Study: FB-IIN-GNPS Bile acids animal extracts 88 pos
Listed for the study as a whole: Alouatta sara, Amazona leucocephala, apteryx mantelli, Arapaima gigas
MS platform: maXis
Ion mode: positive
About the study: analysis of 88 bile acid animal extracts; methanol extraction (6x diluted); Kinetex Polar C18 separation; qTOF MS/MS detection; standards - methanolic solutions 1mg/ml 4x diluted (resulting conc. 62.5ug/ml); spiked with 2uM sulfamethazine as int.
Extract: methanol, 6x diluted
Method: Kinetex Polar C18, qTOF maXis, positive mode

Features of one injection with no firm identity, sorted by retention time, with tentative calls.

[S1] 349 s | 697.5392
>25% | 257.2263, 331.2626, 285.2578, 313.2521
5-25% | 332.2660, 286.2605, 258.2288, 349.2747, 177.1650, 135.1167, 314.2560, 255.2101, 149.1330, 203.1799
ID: Ion formula probably C44H73O6+.
Fragment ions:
- 135.1167 C10H15+
- 149.1330 C11H17+
- 203.1799 C15H23+
- 255.2101 C19H27+
- 257.2263 C19H29+
- 285.2578 C21H33+
- 313.2521 C22H33O+
- 331.2626 C22H35O2+
- 349.2747 C22H37O3+

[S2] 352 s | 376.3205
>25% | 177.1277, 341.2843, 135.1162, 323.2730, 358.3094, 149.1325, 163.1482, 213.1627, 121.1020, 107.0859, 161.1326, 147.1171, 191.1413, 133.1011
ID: [M+H]+ of C24H41NO2; a weak lead is CC(CCC(N)=O)C1CCC2C3CCC4CC(O)CCC4(C)C3CCC12C or something close to it. Likely class: Steroids and steroid derivatives.
Possible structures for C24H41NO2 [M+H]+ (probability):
- CC(CCC(N)=O)C1CCC2C3CCC4CC(O)CCC4(C)C3CCC12C 0.36
- CC(CCC(N)=O)C1CCC2C3C(O)CC4CCCCC4(C)C3CCC12C 0.13
- other 0.51
Fragment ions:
- 107.0859 C8H11+
- 121.1020 C9H13+
- 133.1011 C10H13+
- 135.1162 C10H15+
- 147.1171 C11H15+
- 149.1325 C11H17+
- 161.1326 C12H17+
- 163.1482 C12H19+
- 177.1277 C12H17O+
- 323.2730 C24H35+ (2 H2O + NH3 lost)
- 341.2843 C24H37O+ (H2O + NH3 lost)
- 358.3094 C24H40NO+ (H2O lost)

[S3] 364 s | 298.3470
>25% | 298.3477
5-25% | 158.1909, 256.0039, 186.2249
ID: The ion is C20H44N+.

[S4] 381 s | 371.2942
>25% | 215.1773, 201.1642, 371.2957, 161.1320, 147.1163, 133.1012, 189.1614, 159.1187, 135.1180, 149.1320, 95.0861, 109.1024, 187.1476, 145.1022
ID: The ion is C25H39O2+. Likely class: Steroids and steroid derivatives.
Fragment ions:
- 95.0861 C7H11+
- 133.1012 C10H13+
- 145.1022 C11H13+
- 147.1163 C11H15+
- 149.1320 C11H17+
- 161.1320 C12H17+
- 187.1476 C14H19+
- 201.1642 C15H21+
- 371.2957 precursor

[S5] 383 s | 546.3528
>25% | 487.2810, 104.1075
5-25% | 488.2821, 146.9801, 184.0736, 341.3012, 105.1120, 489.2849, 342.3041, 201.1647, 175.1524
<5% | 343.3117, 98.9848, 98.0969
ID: Tentatively the lipid LPC 18:0 (C26H54NO7P, [M+Na]+).
Fragment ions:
- 104.1075 C5H14NO+
- 201.1647 C15H21+
- 487.2810 C23H45NaO7P+ (C3H9N lost)

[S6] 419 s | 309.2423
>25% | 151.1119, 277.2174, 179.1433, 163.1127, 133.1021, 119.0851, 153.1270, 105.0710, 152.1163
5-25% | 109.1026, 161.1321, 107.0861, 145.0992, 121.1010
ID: Mass differences fit CH4O to 277.2174. Small ions: 161.1321 C12H17+, 151.1119 C10H15O+, 121.1010 C9H13+, 119.0851 C9H11+, 107.0861 C8H11+. No formula scored well. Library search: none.

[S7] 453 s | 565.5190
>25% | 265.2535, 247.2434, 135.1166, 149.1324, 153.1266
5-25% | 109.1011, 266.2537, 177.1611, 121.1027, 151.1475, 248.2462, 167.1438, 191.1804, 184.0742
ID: Small ions: 149.1324 C11H17+, 135.1166 C10H15+, 109.1011 C8H13+. No formula scored well. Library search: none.

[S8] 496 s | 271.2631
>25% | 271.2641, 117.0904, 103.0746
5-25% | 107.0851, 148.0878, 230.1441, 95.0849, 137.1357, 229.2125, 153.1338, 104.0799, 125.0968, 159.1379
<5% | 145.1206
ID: Likely Methyl hexadecanoate, CCCCCCCCCCCCCCCC(=O)OC or a close isomer (C17H34O2, [M+H]+).
Possible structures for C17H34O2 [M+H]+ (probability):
- Methyl hexadecanoate, CCCCCCCCCCCCCCCC(=O)OC 0.28
- Ethyl pentadecanoate, CCCCCCCCCCCCCCC(=O)OCC 0.08
- undecyl hexanoate, CCCCCCCCCCCOC(=O)CCCCC 0.08
- other 0.56
Fragment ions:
- 95.0849 C7H11+
- 103.0746 C5H11O2+
- 107.0851 C8H11+
- 117.0904 C6H13O2+
- 125.0968 C8H13O+
- 159.1379 C9H19O2+
- 271.2641 precursor

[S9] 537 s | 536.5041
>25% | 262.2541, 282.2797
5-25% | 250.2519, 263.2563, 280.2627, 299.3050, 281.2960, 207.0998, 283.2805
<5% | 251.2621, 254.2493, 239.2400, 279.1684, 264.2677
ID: The ion is C34H66NO3+.

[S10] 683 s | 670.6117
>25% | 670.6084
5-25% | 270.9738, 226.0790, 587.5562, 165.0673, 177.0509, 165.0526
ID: Ion formula probably C42H81NNaO3+. This ion alone may not settle the call.
